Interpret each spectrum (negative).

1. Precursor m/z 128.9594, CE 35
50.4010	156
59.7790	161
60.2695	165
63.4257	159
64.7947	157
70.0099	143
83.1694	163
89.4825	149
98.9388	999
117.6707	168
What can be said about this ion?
Likely inorganic or metal-containing ion. A better scan would help confirm this. Estimated probability 0.78. Retention 12.2 min.

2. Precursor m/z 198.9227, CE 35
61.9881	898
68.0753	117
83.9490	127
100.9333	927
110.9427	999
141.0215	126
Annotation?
Likely inorganic or metal-containing ion. Estimated probability 0.80. Retention 12.2 min.

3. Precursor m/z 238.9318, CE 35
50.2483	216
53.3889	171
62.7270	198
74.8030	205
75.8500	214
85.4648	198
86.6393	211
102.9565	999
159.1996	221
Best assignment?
Likely inorganic or metal-containing ion. A better scan would help confirm this. Estimated probability 0.78. Retention 12.2 min.

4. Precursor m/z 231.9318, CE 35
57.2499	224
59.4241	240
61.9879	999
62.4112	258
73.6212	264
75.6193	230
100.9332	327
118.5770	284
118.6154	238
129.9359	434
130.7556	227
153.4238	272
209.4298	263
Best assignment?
Likely inorganic or metal-containing ion. A better scan would help confirm this. Estimated probability 0.78. Retention 12.2 min.

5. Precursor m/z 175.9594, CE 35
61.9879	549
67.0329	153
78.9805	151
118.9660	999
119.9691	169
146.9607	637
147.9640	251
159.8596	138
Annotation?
Likely inorganic or metal-containing ion. Estimated probability 0.80. Retention 12.2 min.

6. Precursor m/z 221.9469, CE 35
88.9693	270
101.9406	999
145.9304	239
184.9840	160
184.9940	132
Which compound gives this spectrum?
Probably not a sample metabolite as such: iron adduct ion, FeC4H6O7-. Estimated probability 0.60. Retention 12.2 min.

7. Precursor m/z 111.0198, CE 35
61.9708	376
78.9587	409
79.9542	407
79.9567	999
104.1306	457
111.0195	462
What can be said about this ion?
Likely inorganic or metal-containing ion. Estimated probability 0.65. Retention 12.2 min.

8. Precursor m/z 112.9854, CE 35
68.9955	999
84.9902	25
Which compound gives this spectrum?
[M-H]- of C2HF3O2, probably Trifluoroacetic acid, O=C(O)C(F)(F)F. Estimated probability 0.81. Retention 12.2 min.
Annotated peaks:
  m/z 68.9955 CF3-
Possible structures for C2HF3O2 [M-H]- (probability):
  0.81 Trifluoroacetic acid, O=C(O)C(F)(F)F
  0.19 not listed

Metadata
Species: Vibrio cholerae
MS platform: Thermo Fusion Orbitrap
Material: bacterial cells
Method: rp neg
Strain: N16961 background
Run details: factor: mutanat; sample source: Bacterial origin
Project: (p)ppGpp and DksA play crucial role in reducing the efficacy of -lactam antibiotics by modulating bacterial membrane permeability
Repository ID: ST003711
